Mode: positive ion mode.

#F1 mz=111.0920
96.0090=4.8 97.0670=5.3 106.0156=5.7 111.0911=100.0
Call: Best ion formula, uncertain: C6H11N2+. Eluted at 850 s.

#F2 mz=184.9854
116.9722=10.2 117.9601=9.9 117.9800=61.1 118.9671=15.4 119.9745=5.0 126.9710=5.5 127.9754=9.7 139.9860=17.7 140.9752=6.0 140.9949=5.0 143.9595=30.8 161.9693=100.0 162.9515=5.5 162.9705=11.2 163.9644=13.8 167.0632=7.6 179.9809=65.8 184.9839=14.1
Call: Reads as inorganic or metal-containing ion. Estimated probability 0.80. Eluted at 863 s.

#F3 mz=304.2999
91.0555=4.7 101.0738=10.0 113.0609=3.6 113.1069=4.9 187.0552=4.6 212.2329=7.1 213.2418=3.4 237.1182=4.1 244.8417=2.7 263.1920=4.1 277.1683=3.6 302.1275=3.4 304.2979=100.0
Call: Ion formula C21H38N+; adduct and structure open. Eluted at 848 s.

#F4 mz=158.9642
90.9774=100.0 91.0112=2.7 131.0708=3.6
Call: Probably not a sample metabolite as such: salt cluster ion, C2H2O4Na3+. A better scan would help confirm this. Estimated probability 0.95. Eluted at 857 s.

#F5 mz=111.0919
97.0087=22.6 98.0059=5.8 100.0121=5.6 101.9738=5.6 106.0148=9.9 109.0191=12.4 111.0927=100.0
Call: Best ion formula, uncertain: C6H11N2+. A better scan would help confirm this. Eluted at 847 s.

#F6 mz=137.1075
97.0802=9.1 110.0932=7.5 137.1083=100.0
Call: Best ion formula, uncertain: C8H13N2+. A better scan would help confirm this. Eluted at 841 s.

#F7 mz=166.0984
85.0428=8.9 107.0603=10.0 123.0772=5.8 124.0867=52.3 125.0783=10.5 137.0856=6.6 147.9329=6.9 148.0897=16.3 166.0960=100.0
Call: C8H12N3O+; most likely C8H11N3O as [M+H]+. No structure assigned. A better scan would help confirm this. Estimated probability 0.76. Eluted at 836 s.
Assigned peaks: 107.0603: C6H7N2+; 124.0867: C6H10N3+; 166.0960: C8H12N3O+ precursor
Possible structures for C8H11N3O [M+H]+ (probability): 0.07 N-(2,5-dimethylpyrimidin-4-yl)acetamide, CC(=O)Nc1nc(C)ncc1C (in silico); 0.03 CC(=O)Nc1cnc(C)nc1C (in silico); 0.03 CC(=O)Nc1nc(C)cnc1C (in silico); 0.87 something else

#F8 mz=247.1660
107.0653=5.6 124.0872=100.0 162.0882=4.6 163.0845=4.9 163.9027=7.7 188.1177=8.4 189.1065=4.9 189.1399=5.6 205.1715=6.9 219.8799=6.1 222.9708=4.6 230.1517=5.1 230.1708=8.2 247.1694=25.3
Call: Best ion formula, uncertain: C12H19N6+. A better scan would help confirm this. Estimated probability 0.89. Eluted at 842 s.
Assigned peaks: 124.0872: C6H10N3+; 188.1177: C11H14N3+

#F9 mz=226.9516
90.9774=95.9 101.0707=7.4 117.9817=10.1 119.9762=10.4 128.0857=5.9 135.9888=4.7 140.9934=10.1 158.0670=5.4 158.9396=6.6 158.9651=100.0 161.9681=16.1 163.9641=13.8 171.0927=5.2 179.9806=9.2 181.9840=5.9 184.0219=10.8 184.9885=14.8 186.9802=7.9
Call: Reads as inorganic or metal-containing ion. Estimated probability 0.80. Eluted at 857 s.

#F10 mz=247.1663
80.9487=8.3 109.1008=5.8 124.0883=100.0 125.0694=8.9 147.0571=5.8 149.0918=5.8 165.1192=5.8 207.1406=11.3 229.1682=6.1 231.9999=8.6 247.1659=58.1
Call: Best ion formula, uncertain: C12H19N6+. A better scan would help confirm this. Eluted at 841 s.

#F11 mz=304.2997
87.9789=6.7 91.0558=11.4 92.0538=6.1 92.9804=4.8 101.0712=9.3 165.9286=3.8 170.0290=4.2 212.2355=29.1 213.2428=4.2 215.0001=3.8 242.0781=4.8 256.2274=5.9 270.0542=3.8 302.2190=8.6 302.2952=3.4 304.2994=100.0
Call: [M]+ of C21H38N; a weak lead is Benzododecinium, CCCCCCCCCCCC[N+](C)(C)Cc1ccccc1 or something close to it. Eluted at 847 s.

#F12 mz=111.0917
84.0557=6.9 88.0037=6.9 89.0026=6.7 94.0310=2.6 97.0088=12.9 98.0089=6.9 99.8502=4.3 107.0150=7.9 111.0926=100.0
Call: Best ion formula, uncertain: C6H11N2+. Eluted at 851 s.

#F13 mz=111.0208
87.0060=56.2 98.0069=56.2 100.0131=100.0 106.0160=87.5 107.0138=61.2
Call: Best ion formula, uncertain: C3H8ClO2+. Eluted at 844 s.

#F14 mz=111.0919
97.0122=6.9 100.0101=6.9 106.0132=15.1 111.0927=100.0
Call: Best ion formula, uncertain: C6H11N2+. Eluted at 849 s.

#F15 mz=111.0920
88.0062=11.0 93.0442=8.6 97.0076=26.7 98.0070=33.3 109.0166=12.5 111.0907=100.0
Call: Best ion formula, uncertain: C6H11N2+. A better scan would help confirm this. Eluted at 846 s.

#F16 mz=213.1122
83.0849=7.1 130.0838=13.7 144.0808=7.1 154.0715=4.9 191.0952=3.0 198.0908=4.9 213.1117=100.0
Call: Small ions: 144.0808 C10H10N+, 83.0849 C6H11+. No formula scored well. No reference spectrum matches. Eluted at 861 s.

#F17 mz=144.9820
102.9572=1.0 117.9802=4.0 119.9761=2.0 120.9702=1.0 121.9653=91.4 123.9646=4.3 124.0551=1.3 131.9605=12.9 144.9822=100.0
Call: Reads as inorganic or metal-containing ion. Estimated probability 0.80. Eluted at 856 s.

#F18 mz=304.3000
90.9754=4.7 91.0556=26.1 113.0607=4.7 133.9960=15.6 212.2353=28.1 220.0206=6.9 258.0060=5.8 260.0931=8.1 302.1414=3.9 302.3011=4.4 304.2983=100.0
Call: Ion formula C21H38N+; adduct and structure open. A better scan would help confirm this. Eluted at 846 s.

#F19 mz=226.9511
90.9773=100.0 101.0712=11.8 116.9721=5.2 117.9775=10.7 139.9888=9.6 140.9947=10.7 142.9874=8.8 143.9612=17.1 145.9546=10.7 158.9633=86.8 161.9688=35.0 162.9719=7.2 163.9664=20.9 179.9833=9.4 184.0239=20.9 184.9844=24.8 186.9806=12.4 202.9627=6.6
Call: Reads as inorganic or metal-containing ion. A better scan would help confirm this. Estimated probability 0.78. Eluted at 856 s.

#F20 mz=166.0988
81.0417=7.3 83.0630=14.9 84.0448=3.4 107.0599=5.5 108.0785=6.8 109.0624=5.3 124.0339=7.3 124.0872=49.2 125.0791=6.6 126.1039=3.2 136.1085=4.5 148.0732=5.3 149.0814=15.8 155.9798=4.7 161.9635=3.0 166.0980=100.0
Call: Best ion formula, uncertain: C8H12N3O+. A better scan would help confirm this. Eluted at 837 s.

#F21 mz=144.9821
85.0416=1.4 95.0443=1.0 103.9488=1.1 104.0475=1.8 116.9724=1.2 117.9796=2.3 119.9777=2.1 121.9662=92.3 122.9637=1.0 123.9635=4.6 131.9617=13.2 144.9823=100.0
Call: Reads as inorganic or metal-containing ion. Estimated probability 0.80. Eluted at 859 s.

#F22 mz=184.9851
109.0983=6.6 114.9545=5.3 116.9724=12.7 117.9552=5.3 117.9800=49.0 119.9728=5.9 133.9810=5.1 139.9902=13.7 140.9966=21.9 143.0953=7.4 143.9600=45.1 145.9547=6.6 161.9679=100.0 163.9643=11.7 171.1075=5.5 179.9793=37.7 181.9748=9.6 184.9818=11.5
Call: Reads as inorganic or metal-containing ion. Estimated probability 0.80. Eluted at 832 s.

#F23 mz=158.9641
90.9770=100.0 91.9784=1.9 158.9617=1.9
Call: Probably not a sample metabolite as such: salt cluster ion, C2H2O4Na3+. Estimated probability 0.97. Eluted at 856 s.

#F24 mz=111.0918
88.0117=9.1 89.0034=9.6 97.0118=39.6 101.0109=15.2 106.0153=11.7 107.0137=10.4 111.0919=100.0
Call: Best ion formula, uncertain: C6H11N2+. A better scan would help confirm this. Eluted at 838 s.

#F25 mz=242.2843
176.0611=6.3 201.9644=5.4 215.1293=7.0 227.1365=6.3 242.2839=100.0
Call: Ion formula C16H36N+; adduct and structure open. Eluted at 862 s.

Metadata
Organism or sample type: Mus musculus
MS platform: maXis
Dataset: CalTech murine model autism study
